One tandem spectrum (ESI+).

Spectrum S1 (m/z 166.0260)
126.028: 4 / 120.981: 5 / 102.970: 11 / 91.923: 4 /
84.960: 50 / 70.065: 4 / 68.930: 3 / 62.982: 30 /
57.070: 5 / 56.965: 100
Reads as inorganic or metal-containing ion. (p = 0.80). Retention 68 s.

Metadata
Organism or sample type: Homo sapiens
MS platform: Q Exactive
Material: plasma
Clinical group: first episode psychosis
Dataset: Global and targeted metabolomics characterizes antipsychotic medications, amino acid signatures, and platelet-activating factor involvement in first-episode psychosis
